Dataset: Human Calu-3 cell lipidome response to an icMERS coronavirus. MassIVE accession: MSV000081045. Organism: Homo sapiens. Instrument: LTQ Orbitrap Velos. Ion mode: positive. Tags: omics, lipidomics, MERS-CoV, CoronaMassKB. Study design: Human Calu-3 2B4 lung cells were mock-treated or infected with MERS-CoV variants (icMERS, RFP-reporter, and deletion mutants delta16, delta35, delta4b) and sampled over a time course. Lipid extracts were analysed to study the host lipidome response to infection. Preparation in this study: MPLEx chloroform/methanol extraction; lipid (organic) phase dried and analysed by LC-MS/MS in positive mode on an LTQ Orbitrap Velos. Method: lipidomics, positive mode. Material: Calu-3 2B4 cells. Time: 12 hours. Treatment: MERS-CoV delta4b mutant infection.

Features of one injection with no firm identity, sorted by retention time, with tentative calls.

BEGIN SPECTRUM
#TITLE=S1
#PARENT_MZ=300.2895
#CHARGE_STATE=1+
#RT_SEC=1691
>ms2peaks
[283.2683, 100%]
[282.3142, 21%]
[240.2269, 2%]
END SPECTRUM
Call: Ion formula C18H38NO2+; adduct and structure open. Much of the strong signal is not assigned to this ion.

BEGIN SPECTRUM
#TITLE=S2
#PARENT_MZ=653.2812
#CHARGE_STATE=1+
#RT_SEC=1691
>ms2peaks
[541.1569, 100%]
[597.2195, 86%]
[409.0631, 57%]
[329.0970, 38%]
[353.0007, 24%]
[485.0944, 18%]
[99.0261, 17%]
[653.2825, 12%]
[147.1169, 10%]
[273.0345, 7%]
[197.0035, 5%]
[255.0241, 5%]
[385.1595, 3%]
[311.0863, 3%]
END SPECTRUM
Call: Mass differences fit C4H8 to 597.2195. Small ions: 147.1169 C11H15+.

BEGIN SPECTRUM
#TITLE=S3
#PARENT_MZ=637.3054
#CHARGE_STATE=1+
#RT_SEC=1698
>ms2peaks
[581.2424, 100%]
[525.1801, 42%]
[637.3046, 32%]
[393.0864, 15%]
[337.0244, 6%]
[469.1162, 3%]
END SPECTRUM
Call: Tentative formulas, best first: C29H49O15+, score 0.79. The first would be C29H48O15 as [M+H]+. Under C29H49O15+: fragment formulas: 581.2424 C25H41O15+, 525.1801 C21H33O15+, 393.0864 C11H21O15+, 337.0244 C7H13O15+. Mass differences fit C4H8 to 581.2424.

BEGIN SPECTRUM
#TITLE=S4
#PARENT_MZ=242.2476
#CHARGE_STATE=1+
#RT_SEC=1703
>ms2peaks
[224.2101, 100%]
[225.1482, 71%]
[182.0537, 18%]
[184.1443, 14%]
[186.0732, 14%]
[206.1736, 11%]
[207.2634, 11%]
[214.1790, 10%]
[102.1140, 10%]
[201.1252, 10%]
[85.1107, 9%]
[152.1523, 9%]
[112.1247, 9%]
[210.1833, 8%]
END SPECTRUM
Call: Ion formula probably C15H32NO+. A better scan would help confirm this.

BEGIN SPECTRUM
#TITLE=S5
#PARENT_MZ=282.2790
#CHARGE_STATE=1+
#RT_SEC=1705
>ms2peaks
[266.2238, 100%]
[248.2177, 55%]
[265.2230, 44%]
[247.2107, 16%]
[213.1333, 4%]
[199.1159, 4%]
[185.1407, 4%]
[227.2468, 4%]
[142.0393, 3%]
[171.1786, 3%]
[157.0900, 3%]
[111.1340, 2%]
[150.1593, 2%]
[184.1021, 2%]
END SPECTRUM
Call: Ion formula probably C18H36NO+. Much of the strong signal is not assigned to this ion.

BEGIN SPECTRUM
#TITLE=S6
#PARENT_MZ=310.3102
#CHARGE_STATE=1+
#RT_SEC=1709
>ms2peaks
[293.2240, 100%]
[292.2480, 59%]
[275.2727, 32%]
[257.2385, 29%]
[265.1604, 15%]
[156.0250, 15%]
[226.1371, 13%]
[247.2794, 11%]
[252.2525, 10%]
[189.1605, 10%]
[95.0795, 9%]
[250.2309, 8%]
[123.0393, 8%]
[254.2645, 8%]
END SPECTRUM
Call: Ion formula probably C20H40NO+.

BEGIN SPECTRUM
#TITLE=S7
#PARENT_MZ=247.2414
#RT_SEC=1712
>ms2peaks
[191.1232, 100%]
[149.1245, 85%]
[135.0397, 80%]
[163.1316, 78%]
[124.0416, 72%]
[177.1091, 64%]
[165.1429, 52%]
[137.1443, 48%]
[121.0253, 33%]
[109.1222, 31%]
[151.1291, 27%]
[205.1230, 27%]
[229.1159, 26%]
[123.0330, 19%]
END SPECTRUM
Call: Ion formula C18H31+; adduct and structure open. A better scan would help confirm this. Much of the strong signal is not assigned to this ion.

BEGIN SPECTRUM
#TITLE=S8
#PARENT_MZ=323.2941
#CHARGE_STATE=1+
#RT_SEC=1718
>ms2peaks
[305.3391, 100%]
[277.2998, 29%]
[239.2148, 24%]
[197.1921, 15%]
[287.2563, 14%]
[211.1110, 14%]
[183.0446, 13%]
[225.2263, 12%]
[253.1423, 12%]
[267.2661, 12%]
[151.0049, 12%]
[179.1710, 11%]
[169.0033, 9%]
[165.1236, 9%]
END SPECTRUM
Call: Ion formula C21H39O2+; adduct and structure open. A better scan would help confirm this. Much of the strong signal is not assigned to this ion.

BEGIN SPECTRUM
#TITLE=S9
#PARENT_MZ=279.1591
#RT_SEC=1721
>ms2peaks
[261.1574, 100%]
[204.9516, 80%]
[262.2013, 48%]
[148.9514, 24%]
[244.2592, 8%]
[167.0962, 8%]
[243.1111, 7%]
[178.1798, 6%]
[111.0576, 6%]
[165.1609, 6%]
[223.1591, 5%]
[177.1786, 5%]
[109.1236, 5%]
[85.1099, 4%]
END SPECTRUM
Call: Ion formula C16H23O4+; adduct and structure open. A better scan would help confirm this. Much of the strong signal is not assigned to this ion.

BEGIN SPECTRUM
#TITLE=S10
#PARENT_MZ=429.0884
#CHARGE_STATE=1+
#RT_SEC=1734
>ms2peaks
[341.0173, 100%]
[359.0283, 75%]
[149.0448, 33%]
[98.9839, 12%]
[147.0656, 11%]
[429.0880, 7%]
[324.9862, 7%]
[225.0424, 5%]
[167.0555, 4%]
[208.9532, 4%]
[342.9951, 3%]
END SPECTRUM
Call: Reads as siloxane background ion.

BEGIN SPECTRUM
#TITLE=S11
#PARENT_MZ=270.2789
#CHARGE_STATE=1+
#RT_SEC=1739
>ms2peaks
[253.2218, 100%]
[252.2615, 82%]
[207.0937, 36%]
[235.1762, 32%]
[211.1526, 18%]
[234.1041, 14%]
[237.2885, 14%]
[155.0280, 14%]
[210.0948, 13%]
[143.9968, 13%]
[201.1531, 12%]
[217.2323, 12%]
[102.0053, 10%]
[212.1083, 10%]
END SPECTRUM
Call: Ion formula probably C17H36NO+.

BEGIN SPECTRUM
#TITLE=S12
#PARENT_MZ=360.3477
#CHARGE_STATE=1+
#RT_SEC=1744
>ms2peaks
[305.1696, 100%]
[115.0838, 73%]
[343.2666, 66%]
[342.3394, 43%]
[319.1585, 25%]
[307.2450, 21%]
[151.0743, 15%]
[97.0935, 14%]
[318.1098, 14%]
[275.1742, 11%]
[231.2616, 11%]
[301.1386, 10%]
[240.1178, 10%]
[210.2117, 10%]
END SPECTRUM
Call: Ion formula probably C21H46NO3+. A better scan would help confirm this. Much of the strong signal is not assigned to this ion.

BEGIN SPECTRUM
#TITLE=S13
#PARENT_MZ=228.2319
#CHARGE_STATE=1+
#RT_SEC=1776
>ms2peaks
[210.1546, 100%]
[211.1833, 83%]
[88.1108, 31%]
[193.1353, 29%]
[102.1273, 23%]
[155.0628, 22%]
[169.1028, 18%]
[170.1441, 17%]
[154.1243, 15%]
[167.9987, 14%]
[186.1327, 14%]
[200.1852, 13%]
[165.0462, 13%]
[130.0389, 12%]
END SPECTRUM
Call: Ion formula probably C14H30NO+. A better scan would help confirm this.

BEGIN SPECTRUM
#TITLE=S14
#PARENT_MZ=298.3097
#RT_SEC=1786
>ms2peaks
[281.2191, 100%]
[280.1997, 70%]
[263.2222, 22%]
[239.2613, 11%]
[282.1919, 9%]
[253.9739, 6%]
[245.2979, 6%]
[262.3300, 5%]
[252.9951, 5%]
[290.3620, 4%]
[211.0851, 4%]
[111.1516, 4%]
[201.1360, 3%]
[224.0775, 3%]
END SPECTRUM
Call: Ion formula probably C19H40NO+.

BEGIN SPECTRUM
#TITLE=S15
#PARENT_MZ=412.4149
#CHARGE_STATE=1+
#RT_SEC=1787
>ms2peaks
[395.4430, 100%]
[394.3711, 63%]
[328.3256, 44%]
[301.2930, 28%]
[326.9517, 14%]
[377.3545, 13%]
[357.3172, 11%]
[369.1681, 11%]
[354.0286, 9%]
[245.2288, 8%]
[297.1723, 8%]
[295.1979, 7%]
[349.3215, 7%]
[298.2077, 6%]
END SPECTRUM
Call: Ion formula probably C26H54NO2+. Much of the strong signal is not assigned to this ion.

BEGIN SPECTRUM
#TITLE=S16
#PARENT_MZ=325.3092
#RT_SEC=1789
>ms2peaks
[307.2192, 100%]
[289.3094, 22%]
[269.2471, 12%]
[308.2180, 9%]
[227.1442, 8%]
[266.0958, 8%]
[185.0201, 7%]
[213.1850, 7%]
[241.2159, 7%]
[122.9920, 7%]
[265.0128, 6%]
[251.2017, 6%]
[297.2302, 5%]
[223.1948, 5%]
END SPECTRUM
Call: Ion formula probably C21H41O2+. A better scan would help confirm this.

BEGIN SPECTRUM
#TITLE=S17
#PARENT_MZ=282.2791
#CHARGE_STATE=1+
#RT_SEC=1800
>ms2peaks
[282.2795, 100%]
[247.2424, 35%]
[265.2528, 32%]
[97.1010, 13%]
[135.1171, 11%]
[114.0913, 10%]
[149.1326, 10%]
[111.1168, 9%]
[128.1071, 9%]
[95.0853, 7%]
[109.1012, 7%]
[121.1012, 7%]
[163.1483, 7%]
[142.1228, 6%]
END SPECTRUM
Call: Tentatively the lipid FA 18:1 amide (C18H35NO, [M+H]+).
Fragment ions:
282.2795: precursor
265.2528: C18H33O+ loss of NH3
247.2424: C18H31+ loss of H2O + NH3
149.1326: C11H17+ loss of C7H19NO
142.1228: C8H16NO+ loss of C10H20
135.1171: C10H15+ loss of C8H21NO
128.1071: C7H14NO+ loss of C11H22
121.1012: C9H13+ loss of C9H23NO
114.0913: C6H12NO+ loss of C12H24
111.1168: C8H15+ loss of C10H21NO
109.1012: C8H13+ loss of C10H23NO
97.1010: C7H13+ loss of C11H23NO
95.0853: C7H11+ loss of C11H25NO

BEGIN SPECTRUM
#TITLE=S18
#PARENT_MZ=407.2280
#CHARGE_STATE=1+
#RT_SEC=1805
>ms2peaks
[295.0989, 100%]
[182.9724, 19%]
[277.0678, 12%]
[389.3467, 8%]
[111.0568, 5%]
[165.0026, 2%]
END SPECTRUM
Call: Ion formula C20H39O4S2+; adduct and structure open. A better scan would help confirm this. Much of the strong signal is not assigned to this ion.

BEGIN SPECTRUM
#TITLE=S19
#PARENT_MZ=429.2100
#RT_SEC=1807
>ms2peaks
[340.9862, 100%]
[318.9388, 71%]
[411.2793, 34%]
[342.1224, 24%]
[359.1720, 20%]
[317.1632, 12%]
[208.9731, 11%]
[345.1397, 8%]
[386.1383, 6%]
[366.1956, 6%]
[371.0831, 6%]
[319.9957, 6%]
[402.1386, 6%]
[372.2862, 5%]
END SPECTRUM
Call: Ion formula C20H38NaO4S2+; adduct and structure open. This ion alone may not settle the call.

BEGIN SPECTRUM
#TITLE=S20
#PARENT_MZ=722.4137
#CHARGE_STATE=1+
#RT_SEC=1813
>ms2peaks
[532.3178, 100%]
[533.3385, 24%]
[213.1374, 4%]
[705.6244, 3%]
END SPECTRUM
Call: [M+Na]+ of C42H57N3O6; best candidate, uncertain: Antioxidant TH-1790, Cc1cc(C(C)(C)C)c(O)c(C)c1Cn1c(=O)n(Cc2c(C)cc(C(C)(C)C)c(O)c2C)c(=O)n(Cc2c(C)cc(C(C)(C)C)c(O)c2C)c1=O. Class: Benzene and substituted derivatives. A better scan would help confirm this.
Structure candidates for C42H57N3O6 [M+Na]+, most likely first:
Antioxidant TH-1790, Cc1cc(C(C)(C)C)c(O)c(C)c1Cn1c(=O)n(Cc2c(C)cc(C(C)(C)C)c(O)c2C)c(=O)n(Cc2c(C)cc(C(C)(C)C)c(O)c2C)c1=O: 0.53
CCc1cc(Cn2c(=O)n(Cc3cc(CC)c(O)c(C(C)(C)C)c3)c(=O)n(Cc3cc(CC)c(O)c(C(C)(C)C)c3)c2=O)cc(C(C)(C)C)c1O: 0.03
CC(C)c1cc(Cn2c(=O)n(Cc3cc(C(C)C)c(O)c(C(C)C)c3)c(=O)n(Cc3cc(C(C)C)c(O)c(C(C)C)c3)c2=O)cc(C(C)C)c1O: 0.03
none of these: 0.41

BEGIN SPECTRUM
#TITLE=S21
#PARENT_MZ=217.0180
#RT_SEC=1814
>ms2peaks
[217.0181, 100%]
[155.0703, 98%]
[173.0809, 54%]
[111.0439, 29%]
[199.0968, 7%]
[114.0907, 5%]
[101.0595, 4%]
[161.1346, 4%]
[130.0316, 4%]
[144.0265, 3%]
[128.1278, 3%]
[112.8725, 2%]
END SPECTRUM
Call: Small ions: 111.0439 C6H7O2+.

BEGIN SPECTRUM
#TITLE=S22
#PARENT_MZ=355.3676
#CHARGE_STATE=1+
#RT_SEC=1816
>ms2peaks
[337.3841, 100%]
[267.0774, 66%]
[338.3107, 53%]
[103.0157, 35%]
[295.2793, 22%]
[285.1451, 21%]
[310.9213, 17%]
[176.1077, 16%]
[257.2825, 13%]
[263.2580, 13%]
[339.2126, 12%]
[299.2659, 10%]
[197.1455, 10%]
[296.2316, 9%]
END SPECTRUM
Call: Reads as siloxane background ion. A better scan would help confirm this.

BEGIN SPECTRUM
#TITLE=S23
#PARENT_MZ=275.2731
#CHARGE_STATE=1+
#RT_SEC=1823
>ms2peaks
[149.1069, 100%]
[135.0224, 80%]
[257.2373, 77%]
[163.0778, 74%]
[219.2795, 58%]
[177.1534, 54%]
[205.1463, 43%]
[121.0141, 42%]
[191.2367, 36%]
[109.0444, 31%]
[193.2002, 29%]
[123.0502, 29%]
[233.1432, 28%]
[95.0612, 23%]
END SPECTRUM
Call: Unassigned.

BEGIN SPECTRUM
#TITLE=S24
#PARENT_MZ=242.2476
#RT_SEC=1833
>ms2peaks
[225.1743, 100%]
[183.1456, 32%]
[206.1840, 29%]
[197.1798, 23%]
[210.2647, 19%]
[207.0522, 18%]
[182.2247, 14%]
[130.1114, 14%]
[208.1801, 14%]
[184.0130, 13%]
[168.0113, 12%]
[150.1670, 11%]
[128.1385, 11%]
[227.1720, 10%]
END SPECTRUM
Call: No confident match or formula.

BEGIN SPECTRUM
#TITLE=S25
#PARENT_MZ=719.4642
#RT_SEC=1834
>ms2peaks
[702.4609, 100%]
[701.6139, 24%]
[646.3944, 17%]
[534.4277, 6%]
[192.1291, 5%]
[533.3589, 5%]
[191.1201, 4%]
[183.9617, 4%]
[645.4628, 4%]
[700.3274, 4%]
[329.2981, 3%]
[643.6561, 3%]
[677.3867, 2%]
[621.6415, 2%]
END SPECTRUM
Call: Tentative formulas, best first: C39H69NaO8P+, score 0.09.

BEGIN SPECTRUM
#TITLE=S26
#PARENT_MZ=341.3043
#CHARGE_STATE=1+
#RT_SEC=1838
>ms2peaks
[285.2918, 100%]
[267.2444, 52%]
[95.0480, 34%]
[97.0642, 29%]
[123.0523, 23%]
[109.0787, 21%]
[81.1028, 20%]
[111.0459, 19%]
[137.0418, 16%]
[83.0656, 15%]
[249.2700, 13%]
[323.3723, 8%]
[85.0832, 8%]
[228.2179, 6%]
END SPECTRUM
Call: Ion formula probably C21H41O3+. A better scan would help confirm this.

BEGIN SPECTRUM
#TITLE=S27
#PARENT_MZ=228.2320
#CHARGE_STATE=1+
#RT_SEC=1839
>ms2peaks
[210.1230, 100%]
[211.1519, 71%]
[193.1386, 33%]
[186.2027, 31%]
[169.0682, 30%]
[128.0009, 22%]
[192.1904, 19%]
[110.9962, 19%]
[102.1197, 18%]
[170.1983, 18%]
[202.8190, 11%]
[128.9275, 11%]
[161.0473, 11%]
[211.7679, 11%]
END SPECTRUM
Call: Ion formula probably C14H30NO+.

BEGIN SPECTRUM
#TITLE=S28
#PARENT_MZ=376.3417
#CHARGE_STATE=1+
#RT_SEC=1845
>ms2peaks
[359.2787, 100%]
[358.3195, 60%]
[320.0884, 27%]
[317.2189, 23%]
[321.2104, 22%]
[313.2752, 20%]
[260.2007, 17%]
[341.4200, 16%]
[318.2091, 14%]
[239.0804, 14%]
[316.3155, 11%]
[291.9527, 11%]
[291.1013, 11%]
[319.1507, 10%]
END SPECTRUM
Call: Ion formula probably C21H46NO4+. A better scan would help confirm this.

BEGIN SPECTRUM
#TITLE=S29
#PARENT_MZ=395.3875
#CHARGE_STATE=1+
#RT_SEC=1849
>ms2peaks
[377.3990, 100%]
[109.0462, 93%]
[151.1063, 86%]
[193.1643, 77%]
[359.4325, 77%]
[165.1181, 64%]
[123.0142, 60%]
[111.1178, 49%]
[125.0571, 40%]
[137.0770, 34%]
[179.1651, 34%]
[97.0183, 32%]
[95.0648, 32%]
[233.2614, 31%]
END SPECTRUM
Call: Ion formula C26H51O2+; adduct and structure open. A better scan would help confirm this. Much of the strong signal is not assigned to this ion.
